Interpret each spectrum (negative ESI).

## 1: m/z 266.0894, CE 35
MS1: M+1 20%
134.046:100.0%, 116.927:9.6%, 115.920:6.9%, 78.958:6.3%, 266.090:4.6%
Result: Mass differences fit C5H8O4 to 134.046. tR 285 s.

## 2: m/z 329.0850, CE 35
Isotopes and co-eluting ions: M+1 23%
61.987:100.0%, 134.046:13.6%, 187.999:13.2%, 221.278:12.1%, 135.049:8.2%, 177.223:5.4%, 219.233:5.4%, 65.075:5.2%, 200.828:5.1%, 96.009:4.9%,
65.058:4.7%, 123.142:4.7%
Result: No confident match or formula. tR 286 s.

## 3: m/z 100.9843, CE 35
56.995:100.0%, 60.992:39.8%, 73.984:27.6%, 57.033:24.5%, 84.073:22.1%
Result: Mass differences fit CO2 to 56.995. The spectrum may be mixed. tR 286 s.

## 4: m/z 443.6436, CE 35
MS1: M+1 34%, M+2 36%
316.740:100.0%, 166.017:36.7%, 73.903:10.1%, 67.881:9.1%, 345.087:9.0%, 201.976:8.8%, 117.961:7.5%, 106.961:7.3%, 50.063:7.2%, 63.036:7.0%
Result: Reads as inorganic or metal-containing ion. Confidence 0.65. tR 286 s.

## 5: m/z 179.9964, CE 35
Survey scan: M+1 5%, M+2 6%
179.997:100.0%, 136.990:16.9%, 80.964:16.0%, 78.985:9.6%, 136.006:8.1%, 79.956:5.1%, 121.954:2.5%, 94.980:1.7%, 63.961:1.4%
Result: Reads as inorganic or metal-containing ion. Confidence 0.80. tR 288 s.

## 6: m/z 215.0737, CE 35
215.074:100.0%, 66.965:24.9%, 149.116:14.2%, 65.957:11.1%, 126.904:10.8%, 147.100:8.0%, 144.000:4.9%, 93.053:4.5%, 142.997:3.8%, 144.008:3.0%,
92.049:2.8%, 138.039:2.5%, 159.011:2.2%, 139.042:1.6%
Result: No annotation. tR 289 s.

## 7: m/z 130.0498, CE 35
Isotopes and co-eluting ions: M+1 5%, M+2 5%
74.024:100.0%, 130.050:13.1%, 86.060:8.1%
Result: C5H8NO3-; most likely C5H9NO3 as [M-H]-. No structure assigned. Confidence 0.89. tR 290 s.
Assigned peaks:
  130.050 C5H8NO3- (precursor)
  86.060 C4H8NO- (loss of CO2)
  74.024 C2H4NO2- (loss of C3H4O)
Chance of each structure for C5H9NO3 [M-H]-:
  4-hydroxyproline, O=C(O)C1CC(O)CN1 14%
  other 86%

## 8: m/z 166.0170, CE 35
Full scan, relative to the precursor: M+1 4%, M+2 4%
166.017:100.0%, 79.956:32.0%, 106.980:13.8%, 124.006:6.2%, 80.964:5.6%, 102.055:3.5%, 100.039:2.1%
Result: Likely N-Acetyltaurine, CC(=O)NCCS(=O)(=O)O (C4H9NO4S, [M-H]-). Likely class: Organic sulfonic acids and derivatives. Confidence 0.75. tR 292 s.
Assigned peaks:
  166.017 C4H8NO4S- (precursor)
  124.006 C2H6NO3S- taurine
  106.980 C2H3O3S- (loss of C2H5NO)
  102.055 C4H8NO2- (loss of O2S)
  100.039 C4H6NO2- (loss of H2O2S)
  80.964 HO3S- (loss of C4H7NO)
Chance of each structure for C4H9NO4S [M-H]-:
  N-Acetyltaurine, CC(=O)NCCS(=O)(=O)O 75%
  other 25%

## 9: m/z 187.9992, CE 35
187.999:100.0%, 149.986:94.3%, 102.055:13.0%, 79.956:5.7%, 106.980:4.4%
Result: Reads as inorganic or metal-containing ion. Confidence 0.80. tR 294 s.

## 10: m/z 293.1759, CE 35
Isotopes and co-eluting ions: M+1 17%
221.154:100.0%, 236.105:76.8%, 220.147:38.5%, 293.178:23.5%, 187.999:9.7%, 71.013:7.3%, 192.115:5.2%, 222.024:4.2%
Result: The ion is C17H25O4-. A better scan would help confirm this. tR 294 s.

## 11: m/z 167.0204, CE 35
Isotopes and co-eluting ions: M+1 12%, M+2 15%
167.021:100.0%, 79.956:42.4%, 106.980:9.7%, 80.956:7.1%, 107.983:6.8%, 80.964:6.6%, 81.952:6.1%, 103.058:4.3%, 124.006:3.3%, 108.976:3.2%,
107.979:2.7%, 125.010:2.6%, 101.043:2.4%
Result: Reads as inorganic or metal-containing ion. Confidence 0.80. tR 298 s.

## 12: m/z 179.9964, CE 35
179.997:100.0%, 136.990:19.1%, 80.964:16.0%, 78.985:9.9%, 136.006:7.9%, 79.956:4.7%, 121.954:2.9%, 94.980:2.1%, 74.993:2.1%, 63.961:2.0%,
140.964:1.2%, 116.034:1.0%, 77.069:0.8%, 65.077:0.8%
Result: Reads as inorganic or metal-containing ion. Confidence 0.80. tR 299 s.

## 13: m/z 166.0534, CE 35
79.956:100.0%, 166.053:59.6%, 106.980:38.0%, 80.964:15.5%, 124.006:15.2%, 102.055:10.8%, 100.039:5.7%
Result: Reads as inorganic or metal-containing ion. A better scan would help confirm this. Confidence 0.78. The spectrum may be mixed. tR 299 s.

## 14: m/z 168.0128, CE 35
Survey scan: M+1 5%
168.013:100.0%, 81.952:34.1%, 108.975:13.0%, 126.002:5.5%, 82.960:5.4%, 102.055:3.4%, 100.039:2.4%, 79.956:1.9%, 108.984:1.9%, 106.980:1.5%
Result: Reads as inorganic or metal-containing ion. Confidence 0.80. tR 299 s.

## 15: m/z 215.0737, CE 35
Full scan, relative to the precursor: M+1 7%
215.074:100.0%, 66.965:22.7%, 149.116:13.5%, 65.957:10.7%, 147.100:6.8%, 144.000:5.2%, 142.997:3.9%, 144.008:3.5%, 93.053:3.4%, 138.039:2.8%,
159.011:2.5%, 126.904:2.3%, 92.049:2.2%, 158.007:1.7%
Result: Mass differences fit C4H8 to 159.011. tR 300 s.

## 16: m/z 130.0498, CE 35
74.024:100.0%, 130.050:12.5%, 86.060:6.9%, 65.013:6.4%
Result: C5H8NO3-; most likely C5H9NO3 as [M-H]-. No structure assigned. Confidence 0.89. tR 301 s.
Assigned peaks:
  130.050 C5H8NO3- (precursor)
  86.060 C4H8NO- (loss of CO2)
  74.024 C2H4NO2- (loss of C3H4O)
Chance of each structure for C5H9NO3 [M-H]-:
  4-hydroxyproline, O=C(O)C1CC(O)CN1 14%
  other 86%

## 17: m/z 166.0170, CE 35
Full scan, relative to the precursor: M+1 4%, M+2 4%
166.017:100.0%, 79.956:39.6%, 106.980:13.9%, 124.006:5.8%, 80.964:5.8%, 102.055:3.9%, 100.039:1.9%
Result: Likely N-Acetyltaurine, CC(=O)NCCS(=O)(=O)O (C4H9NO4S, [M-H]-). Likely class: Organic sulfonic acids and derivatives. Confidence 0.75. tR 303 s.
Assigned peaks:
  166.017 C4H8NO4S- (precursor)
  124.006 C2H6NO3S- taurine
  106.980 C2H3O3S- (loss of C2H5NO)
  102.055 C4H8NO2- (loss of O2S)
  100.039 C4H6NO2- (loss of H2O2S)
  80.964 HO3S- (loss of C4H7NO)
Chance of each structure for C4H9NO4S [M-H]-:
  N-Acetyltaurine, CC(=O)NCCS(=O)(=O)O 75%
  other 25%

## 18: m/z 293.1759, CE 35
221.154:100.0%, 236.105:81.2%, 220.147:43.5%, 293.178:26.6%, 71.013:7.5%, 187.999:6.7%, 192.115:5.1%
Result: The ion is C17H25O4-. A better scan would help confirm this. tR 306 s.

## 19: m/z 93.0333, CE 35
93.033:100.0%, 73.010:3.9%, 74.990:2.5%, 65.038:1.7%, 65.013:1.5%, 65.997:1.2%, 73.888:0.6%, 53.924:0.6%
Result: Mass differences fit CO to 65.038. Small ions: 65.038 C5H5-. tR 307 s.

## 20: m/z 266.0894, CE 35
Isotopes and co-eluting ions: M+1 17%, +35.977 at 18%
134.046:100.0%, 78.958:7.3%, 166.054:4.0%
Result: [M-H]- of C10H13N5O4; a weak lead is Adenosine, Nc1ncnc2c1ncn2C1OC(CO)C(O)C1O or something close to it. A better scan would help confirm this. Confidence 0.61. tR 307 s.
Assigned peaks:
  134.046 C5H4N5- (loss of C5H8O4)
Chance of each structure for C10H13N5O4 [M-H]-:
  Adenosine, Nc1ncnc2c1ncn2C1OC(CO)C(O)C1O 42%
  2-(hydroxymethyl)-5-(2-imino-1H-purin-9-yl)oxolane-3,4-diol, N=c1nc2c(c[nH]1)ncn2C1OC(CO)C(O)C1O 8%
  Nc1nncc2c1ncn2C1OC(CO)C(O)C1O 6%
  other 44%

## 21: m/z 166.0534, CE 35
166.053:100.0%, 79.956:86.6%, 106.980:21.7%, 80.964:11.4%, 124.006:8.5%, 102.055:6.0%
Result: Reads as inorganic or metal-containing ion. A better scan would help confirm this. Confidence 0.78. The spectrum may be mixed. tR 310 s.

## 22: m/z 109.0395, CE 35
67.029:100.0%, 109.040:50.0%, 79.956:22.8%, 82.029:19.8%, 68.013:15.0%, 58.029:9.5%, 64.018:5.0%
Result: Mass differences fit HCN to 82.029, C2H2O to 67.029. Small ions: 82.029 C4H4NO-, 68.013 C3H2NO-, 67.029 C3H3N2-. tR 312 s.

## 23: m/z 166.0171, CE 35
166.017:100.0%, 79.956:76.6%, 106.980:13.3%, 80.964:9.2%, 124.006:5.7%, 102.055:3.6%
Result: Likely N-Acetyltaurine, CC(=O)NCCS(=O)(=O)O (C4H9NO4S, [M-H]-). Likely class: Organic sulfonic acids and derivatives. Confidence 0.74. The spectrum may be mixed. tR 315 s.
Assigned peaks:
  166.017 C4H8NO4S- (precursor)
  124.006 C2H6NO3S- taurine
  106.980 C2H3O3S- (loss of C2H5NO)
  102.055 C4H8NO2- (loss of O2S)
  80.964 HO3S- (loss of C4H7NO)
Chance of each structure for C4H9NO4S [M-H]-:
  N-Acetyltaurine, CC(=O)NCCS(=O)(=O)O 74%
  other 26%

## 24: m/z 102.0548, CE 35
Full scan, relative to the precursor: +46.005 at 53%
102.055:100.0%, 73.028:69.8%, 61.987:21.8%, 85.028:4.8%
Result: Best ion formula, uncertain: C4H8NO2-. Confidence 0.89. tR 319 s.
Assigned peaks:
  102.055 C4H8NO2- (precursor)
  85.028 C4H5O2- (loss of NH3)
  73.028 C3H5O2- (loss of CH3N)

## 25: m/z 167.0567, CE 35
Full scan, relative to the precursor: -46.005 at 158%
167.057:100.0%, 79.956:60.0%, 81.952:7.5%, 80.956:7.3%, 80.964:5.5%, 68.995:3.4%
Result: Reads as inorganic or metal-containing ion. Confidence 0.80. tR 322 s.

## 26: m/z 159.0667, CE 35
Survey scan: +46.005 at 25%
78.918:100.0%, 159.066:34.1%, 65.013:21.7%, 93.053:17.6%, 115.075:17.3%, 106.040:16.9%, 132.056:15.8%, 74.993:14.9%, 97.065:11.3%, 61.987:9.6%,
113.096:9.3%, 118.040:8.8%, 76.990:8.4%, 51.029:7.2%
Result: Mass differences fit CO2 to 115.075. Small ions: 115.075 C6H11O2-, 106.040 C5H4N3-, 97.065 C6H9O-. tR 322 s.

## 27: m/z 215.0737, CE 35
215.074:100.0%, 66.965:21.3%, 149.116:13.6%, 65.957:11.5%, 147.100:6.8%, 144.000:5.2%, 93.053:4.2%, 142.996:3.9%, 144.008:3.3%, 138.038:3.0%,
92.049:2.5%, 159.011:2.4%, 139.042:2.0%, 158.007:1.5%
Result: Mass differences fit C4H8 to 159.011. tR 323 s.

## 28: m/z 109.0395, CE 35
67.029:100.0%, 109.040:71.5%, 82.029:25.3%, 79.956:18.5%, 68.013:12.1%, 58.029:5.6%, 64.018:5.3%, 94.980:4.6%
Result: Mass differences fit HCN to 82.029, C2H2O to 67.029. Small ions: 82.029 C4H4NO-, 68.013 C3H2NO-, 67.029 C3H3N2-, 64.018 C4H2N-. tR 324 s.

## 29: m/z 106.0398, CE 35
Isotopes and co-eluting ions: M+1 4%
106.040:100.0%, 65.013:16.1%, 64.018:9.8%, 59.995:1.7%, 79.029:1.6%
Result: Small ions: 79.029 C4H3N2-, 64.018 C4H2N-. tR 327 s.

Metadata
Instrument: Q Exactive
Study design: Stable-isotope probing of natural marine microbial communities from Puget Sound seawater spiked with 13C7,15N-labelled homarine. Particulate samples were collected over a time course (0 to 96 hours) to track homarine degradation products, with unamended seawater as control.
Sample: run type: standard; material: standard mix of compounds in water; method: HILIC negative mode DDA; chromatography: HILIC; SeQuant ZIC- pHILIC (150 x 2.1mm,5um); sample source: Standards
Project: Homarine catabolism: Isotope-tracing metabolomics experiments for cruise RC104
